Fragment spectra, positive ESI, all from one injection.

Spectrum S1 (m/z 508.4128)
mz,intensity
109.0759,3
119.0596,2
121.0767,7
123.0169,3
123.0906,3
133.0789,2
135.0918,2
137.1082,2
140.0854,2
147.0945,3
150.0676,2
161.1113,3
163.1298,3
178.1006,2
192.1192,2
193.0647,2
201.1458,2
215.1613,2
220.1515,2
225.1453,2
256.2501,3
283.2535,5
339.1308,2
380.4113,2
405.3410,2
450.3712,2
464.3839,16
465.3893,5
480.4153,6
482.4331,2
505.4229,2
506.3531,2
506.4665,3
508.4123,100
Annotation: Low-mass fragments fit 135.0918 C8H11N2+, 109.0759 C6H9N2+. No confident formula. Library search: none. Retention time: 7.7 min.

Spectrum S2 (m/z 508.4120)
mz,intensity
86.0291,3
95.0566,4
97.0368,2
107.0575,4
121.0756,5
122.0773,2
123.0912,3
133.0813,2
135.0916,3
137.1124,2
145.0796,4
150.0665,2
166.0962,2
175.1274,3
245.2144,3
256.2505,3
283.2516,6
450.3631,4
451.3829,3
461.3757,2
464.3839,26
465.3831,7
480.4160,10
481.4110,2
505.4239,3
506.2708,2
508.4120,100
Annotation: Neutral losses: CO to 480.4160. Low-mass fragments fit 135.0916 C8H11N2+, 121.0756 C7H9N2+. Formula candidates: C29H54N3O4+ 0.25. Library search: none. Retention time: 7.7 min.

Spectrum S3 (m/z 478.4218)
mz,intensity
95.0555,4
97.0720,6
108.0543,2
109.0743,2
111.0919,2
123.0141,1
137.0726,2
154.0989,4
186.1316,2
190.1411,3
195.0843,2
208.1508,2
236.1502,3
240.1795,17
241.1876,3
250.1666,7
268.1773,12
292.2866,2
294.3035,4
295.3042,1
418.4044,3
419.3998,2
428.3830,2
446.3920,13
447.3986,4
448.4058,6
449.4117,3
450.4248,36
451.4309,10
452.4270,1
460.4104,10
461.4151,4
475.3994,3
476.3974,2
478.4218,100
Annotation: Neutral losses: H2O to 460.4104, CO to 450.4248. Low-mass fragments fit 111.0919 C6H11N2+. No confident formula. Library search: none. Retention time: 7.9 min.

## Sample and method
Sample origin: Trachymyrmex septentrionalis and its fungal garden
MS platform: impact HD
Material: fungus garden
Extract: dichloromethane:methanol 2:1
Latitude and longitude as deposited: 39.87 N, 74.53 W
Dataset: Trachymyrmex septentrionalis fungus gardens - NJ2017-NC2019
